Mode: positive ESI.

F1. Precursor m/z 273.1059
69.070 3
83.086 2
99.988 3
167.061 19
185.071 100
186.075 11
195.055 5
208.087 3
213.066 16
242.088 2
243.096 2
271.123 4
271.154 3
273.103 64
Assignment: Tentative formulas, best first: C18H13N2O+, score 0.12. Eluted at 2276 s.

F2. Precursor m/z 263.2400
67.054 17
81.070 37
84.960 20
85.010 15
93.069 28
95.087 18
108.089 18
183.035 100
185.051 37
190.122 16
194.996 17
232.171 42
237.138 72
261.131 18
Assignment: No annotation. Eluted at 2278 s.

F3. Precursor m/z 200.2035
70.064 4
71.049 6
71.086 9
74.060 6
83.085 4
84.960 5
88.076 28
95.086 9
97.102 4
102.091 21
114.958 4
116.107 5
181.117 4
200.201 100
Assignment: C12H26NO+; most likely C12H25NO as [M+H]+. No structure assigned. Eluted at 2282 s.
Peak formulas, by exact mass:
m/z 200.201 C12H26NO+ (precursor)
m/z 116.107 C6H14NO+ loss of C6H12
m/z 102.091 C5H12NO+ loss of C7H14
m/z 97.102 C7H13+
m/z 95.086 C7H11+
m/z 88.076 C4H10NO+
m/z 83.085 C6H11+
m/z 74.060 C3H8NO+
m/z 71.086 C5H11+
m/z 71.049 C4H7O+
Chance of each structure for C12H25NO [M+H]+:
Dodecanamide, CCCCCCCCCCCC(N)=O (0.47)
not listed (0.53)

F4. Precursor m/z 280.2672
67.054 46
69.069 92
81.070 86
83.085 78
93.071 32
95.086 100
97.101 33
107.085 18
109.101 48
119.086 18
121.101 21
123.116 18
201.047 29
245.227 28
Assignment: Tentatively the lipid FA 18:2 amide (C18H33NO, [M+H]+). This scan alone may not settle the call. Eluted at 2272 s.
Peak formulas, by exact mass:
m/z 245.227 C18H29+ loss of H2O + NH3
m/z 123.116 C9H15+
m/z 121.101 C9H13+
m/z 119.086 C9H11+
m/z 109.101 C8H13+
m/z 107.085 C8H11+
m/z 97.101 C7H13+
m/z 95.086 C7H11+
m/z 93.071 C7H9+
m/z 83.085 C6H11+
m/z 81.070 C6H9+
m/z 69.069 C5H9+
m/z 67.054 C5H7+

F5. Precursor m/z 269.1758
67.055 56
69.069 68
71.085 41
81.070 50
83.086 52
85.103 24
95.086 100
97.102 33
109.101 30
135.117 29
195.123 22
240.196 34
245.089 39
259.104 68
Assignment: By mass alone: 135.117 C10H15+, 97.102 C7H13+, 95.086 C7H11+, 83.086 C6H11+, 81.070 C6H9+, 71.085 C5H11+, 69.069 C5H9+, 67.055 C5H7+. Eluted at 2270 s.

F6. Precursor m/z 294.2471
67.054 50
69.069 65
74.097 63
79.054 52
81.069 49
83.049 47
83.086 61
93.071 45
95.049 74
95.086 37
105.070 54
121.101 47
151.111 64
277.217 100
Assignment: Mass differences fit NH3 to 277.217. By mass alone: 93.071 C7H9+, 83.086 C6H11+, 83.049 C5H7O+, 79.054 C6H7+, 74.097 C4H12N+, 69.069 C5H9+. Eluted at 2287 s.

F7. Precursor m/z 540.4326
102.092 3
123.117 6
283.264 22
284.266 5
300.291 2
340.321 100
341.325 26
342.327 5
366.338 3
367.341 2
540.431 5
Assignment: C31H58NO6+; most likely C31H57NO6 as [M+H]+. No structure assigned. Likely class: Fatty Acyls. Eluted at 2267 s.
Peak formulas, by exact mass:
m/z 540.431 C31H58NO6+ (precursor)
m/z 340.321 C21H42NO2+
m/z 283.264 C18H35O2+
m/z 123.117 C9H15+
Chance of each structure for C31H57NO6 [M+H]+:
CCCCCCCCCCCCCCCC(=O)OCCN1C(C)(C)CC(OC(=O)CCC(=O)O)CC1(C)C (in silico) (0.23)
not listed (0.77)

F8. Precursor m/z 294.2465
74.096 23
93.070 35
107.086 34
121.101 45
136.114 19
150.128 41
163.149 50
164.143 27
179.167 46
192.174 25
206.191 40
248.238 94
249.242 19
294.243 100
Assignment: C18H32NO2+; most likely C18H31NO2 as [M+H]+. No structure assigned. Likely class: Carboxylic acids and derivatives. Eluted at 2260 s.
Peak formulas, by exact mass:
m/z 294.243 C18H32NO2+ (precursor)
m/z 248.238 C17H30N+ loss of CH2O2
m/z 206.191 C14H24N+ loss of C4H8O2
m/z 192.174 C13H22N+
m/z 164.143 C11H18N+
m/z 163.149 C12H19+
m/z 150.128 C10H16N+
m/z 121.101 C9H13+
m/z 107.086 C8H11+
m/z 93.070 C7H9+
m/z 74.096 C4H12N+

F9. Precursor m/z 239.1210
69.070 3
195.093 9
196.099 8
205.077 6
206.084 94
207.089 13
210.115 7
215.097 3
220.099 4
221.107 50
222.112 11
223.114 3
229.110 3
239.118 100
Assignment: Tentative formulas, best first: C15H15N2O+, score 0.86. Top candidate: [M+H]+ of C15H14N2O. Under C15H15N2O+: fragments: 221.107 C15H13N2+, 205.077 C14H9N2+. Mass differences fit H2O to 221.107. Eluted at 2265 s.

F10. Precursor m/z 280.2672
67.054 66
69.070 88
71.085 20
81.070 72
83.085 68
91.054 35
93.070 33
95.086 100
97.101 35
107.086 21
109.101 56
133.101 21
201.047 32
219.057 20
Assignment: Tentatively the lipid FA 18:2 amide (C18H33NO, [M+H]+). This scan alone may not settle the call. Eluted at 2272 s.
Peak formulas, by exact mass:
m/z 133.101 C10H13+
m/z 109.101 C8H13+
m/z 107.086 C8H11+
m/z 97.101 C7H13+
m/z 95.086 C7H11+
m/z 93.070 C7H9+
m/z 91.054 C7H7+
m/z 83.085 C6H11+
m/z 81.070 C6H9+
m/z 71.085 C5H11+
m/z 69.070 C5H9+
m/z 67.054 C5H7+

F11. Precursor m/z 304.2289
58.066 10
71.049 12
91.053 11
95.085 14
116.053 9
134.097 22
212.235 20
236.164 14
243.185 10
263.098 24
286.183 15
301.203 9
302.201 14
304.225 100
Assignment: Mass differences fit C5H8 to 236.164. By mass alone: 134.097 C9H12N+, 95.085 C7H11+, 71.049 C4H7O+. Eluted at 2277 s.

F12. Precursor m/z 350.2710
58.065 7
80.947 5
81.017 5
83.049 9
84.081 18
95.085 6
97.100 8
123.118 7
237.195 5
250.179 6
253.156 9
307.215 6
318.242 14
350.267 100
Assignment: Tentative formulas, best first: C21H36NO3+, score 0.20. Mass differences fit CH4O to 318.242. By mass alone: 123.118 C9H15+, 95.085 C7H11+, 84.081 C5H10N+, 58.065 C3H8N+. Eluted at 2260 s.

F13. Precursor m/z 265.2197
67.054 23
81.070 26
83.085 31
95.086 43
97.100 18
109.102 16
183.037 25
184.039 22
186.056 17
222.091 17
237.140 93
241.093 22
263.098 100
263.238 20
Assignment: No annotation. Eluted at 2279 s.

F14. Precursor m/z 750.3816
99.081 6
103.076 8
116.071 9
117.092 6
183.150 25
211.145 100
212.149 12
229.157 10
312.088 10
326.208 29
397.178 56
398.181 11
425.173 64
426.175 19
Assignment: By mass alone: 117.092 C6H13O2+, 116.071 C5H10NO2+, 103.076 C5H11O2+, 99.081 C6H11O+. Eluted at 2271 s.

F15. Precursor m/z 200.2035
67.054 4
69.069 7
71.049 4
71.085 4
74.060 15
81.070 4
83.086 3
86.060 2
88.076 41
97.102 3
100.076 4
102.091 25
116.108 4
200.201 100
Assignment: Likely Dodecanamide, CCCCCCCCCCCC(N)=O or a close isomer (C12H25NO, [M+H]+). Likely class: Fatty Acyls. Eluted at 2285 s.
Peak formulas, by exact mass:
m/z 200.201 C12H26NO+ (precursor)
m/z 116.108 C6H14NO+ loss of C6H12
m/z 102.091 C5H12NO+ loss of C7H14
m/z 100.076 C5H10NO+
m/z 97.102 C7H13+
m/z 88.076 C4H10NO+
m/z 86.060 C4H8NO+
m/z 83.086 C6H11+
m/z 81.070 C6H9+
m/z 74.060 C3H8NO+
m/z 71.085 C5H11+
m/z 71.049 C4H7O+
m/z 69.069 C5H9+
m/z 67.054 C5H7+
Chance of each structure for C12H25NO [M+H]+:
Dodecanamide, CCCCCCCCCCCC(N)=O (0.79)
not listed (0.21)

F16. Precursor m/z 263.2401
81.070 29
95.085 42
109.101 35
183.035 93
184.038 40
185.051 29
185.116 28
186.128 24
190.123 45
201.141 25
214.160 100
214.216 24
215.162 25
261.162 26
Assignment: Unknown. Eluted at 2275 s.

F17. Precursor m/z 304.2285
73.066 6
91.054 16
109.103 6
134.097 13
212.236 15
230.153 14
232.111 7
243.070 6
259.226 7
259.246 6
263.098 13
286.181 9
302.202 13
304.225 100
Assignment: Ion formula probably C17H31NNaO2+. This ion alone may not settle the call. Eluted at 2280 s.

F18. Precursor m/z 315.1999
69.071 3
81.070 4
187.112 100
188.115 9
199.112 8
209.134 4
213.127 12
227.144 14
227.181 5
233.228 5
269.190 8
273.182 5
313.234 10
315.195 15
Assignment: [M+H]+ of C20H26O3; best candidate, uncertain: CC(C)c1ccc2c(c1)C(=O)CC1C(C)(C(=O)O)CCCC21C. Likely class: Prenol lipids. Eluted at 2267 s.
Peak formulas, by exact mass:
m/z 315.195 C20H27O3+ (precursor)
m/z 269.190 C19H25O+ loss of CH2O2
m/z 227.144 C16H19O+ loss of C4H8O2
m/z 213.127 C15H17O+
m/z 199.112 C14H15O+
m/z 187.112 C13H15O+
Chance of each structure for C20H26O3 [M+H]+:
CC(C)c1ccc2c(c1)C(=O)CC1C(C)(C(=O)O)CCCC21C (0.65)
CC(C)c1ccc2c(c1)C(=O)CC1C(C)(C)CCCC21C(=O)O (0.06)
CC(C)c1ccc2c(c1)C(=O)CC1C(C)(OC=O)CCCC21C (0.05)
CC(C)c1ccc2c(c1)CC(=O)C1C(C)(C(=O)O)CCCC21C (0.04)
CC(C)c1ccc2c(c1)C(=O)CC1(C)C(C(=O)O)CCCC21C (0.04)
not listed (0.16)

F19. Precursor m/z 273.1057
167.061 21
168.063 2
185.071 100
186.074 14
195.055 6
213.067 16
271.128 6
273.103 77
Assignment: [M+H]+ of C18H12N2O; best candidate, uncertain: phenyl(9H-pyrido[3,4-b]indol-1-yl)methanone, O=C(c1ccccc1)c1nccc2c1[nH]c1ccccc12. Eluted at 2277 s.
Peak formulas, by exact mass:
m/z 273.103 C18H13N2O+ (precursor)
m/z 195.055 C12H7N2O+ loss of C6H6
m/z 185.071 C11H9N2O+ loss of C7H4
m/z 167.061 C11H7N2+
Chance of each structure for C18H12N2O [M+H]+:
phenyl(9H-pyrido[3,4-b]indol-1-yl)methanone, O=C(c1ccccc1)c1nccc2c1[nH]c1ccccc12 (0.69)
not listed (0.31)

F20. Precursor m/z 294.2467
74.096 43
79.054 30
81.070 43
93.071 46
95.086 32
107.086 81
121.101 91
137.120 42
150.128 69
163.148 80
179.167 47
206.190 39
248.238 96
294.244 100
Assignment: C18H32NO2+; most likely C18H31NO2 as [M+H]+. No structure assigned. Likely class: Carboxylic acids and derivatives. Eluted at 2259 s.
Peak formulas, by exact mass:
m/z 294.244 C18H32NO2+ (precursor)
m/z 248.238 C17H30N+ loss of CH2O2
m/z 206.190 C14H24N+ loss of C4H8O2
m/z 163.148 C12H19+
m/z 150.128 C10H16N+
m/z 121.101 C9H13+
m/z 107.086 C8H11+
m/z 95.086 C7H11+
m/z 93.071 C7H9+
m/z 81.070 C6H9+
m/z 79.054 C6H7+
m/z 74.096 C4H12N+

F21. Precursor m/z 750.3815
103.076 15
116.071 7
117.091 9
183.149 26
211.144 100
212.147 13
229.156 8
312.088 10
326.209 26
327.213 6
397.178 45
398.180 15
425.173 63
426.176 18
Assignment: By mass alone: 116.071 C5H10NO2+, 103.076 C5H11O2+. Eluted at 2269 s.

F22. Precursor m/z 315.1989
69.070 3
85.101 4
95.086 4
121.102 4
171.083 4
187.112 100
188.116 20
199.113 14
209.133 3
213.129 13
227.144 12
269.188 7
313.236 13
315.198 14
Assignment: [M+H]+ of C20H26O3; best candidate, uncertain: CC(C)c1ccc2c(c1)C(=O)CC1C(C)(C(=O)O)CCCC21C. Likely class: Prenol lipids. Eluted at 2265 s.
Peak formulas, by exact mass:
m/z 315.198 C20H27O3+ (precursor)
m/z 227.144 C16H19O+ loss of C4H8O2
m/z 213.129 C15H17O+
m/z 199.113 C14H15O+
m/z 187.112 C13H15O+
m/z 121.102 C9H13+
m/z 95.086 C7H11+
Chance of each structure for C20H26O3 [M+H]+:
CC(C)c1ccc2c(c1)C(=O)CC1C(C)(C(=O)O)CCCC21C (0.64)
CC(C)c1ccc2c(c1)C(=O)CC1C(C)(C)CCCC21C(=O)O (0.06)
CC(C)c1ccc2c(c1)C(=O)CC1C(C)(OC=O)CCCC21C (0.05)
CC(C)c1ccc2c(c1)CC(=O)C1C(C)(C(=O)O)CCCC21C (0.04)
CC(C)c1ccc2c(c1)C(=O)CC1(C)C(C(=O)O)CCCC21C (0.04)
not listed (0.17)

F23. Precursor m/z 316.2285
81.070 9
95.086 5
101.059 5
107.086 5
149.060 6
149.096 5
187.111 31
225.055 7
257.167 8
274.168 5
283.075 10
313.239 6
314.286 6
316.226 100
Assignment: Ion formula C18H31NNaO2+; adduct and structure open. This ion alone may not settle the call. Eluted at 2285 s.

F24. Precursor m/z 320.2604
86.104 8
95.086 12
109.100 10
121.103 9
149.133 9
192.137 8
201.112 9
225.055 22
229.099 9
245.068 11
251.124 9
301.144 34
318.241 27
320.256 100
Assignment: By mass alone: 149.133 C11H17+, 95.086 C7H11+. Eluted at 2273 s.

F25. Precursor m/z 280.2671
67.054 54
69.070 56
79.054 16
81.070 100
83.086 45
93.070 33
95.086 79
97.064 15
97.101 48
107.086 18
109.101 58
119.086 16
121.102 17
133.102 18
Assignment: Ion formula C18H34NO+; adduct and structure open. Likely class: Fatty Acyls. Eluted at 2274 s.
Peak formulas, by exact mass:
m/z 121.102 C9H13+
m/z 119.086 C9H11+
m/z 109.101 C8H13+
m/z 107.086 C8H11+
m/z 97.101 C7H13+
m/z 97.064 C6H9O+
m/z 95.086 C7H11+
m/z 93.070 C7H9+
m/z 83.086 C6H11+
m/z 81.070 C6H9+
m/z 79.054 C6H7+
m/z 69.070 C5H9+
m/z 67.054 C5H7+

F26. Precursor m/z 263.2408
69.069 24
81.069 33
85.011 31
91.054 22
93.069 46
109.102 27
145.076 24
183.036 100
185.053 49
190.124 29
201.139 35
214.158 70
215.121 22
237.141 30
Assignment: Unknown. Eluted at 2276 s.

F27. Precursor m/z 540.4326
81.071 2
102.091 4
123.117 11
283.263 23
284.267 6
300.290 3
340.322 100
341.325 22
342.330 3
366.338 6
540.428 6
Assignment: C31H58NO6+; most likely C31H57NO6 as [M+H]+. No structure assigned. Likely class: Fatty Acyls. Eluted at 2268 s.
Peak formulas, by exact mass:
m/z 540.428 C31H58NO6+ (precursor)
m/z 366.338 C23H44NO2+
m/z 340.322 C21H42NO2+
m/z 283.263 C18H35O2+
m/z 123.117 C9H15+
Chance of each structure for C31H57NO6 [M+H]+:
CCCCCCCCCCCCCCCC(=O)OCCN1C(C)(C)CC(OC(=O)CCC(=O)O)CC1(C)C (in silico) (0.23)
not listed (0.77)

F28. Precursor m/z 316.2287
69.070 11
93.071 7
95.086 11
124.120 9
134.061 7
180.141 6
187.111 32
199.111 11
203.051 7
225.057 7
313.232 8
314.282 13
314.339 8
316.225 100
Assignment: Ion formula C18H31NNaO2+; adduct and structure open. This ion alone may not settle the call. Eluted at 2286 s.

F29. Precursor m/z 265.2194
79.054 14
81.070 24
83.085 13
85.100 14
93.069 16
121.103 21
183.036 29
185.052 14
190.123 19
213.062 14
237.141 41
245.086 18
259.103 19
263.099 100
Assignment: Ion formula probably C17H29O2+. This ion alone may not settle the call. Some main peaks are unassigned, so the spectrum may be mixed. Eluted at 2281 s.

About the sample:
MS platform: maXis
Preparation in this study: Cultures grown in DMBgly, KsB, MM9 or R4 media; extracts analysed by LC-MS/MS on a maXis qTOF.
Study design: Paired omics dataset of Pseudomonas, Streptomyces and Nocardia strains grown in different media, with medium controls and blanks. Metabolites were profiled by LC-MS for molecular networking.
Sample metadata: medium: MM9; run type: medium control
Project: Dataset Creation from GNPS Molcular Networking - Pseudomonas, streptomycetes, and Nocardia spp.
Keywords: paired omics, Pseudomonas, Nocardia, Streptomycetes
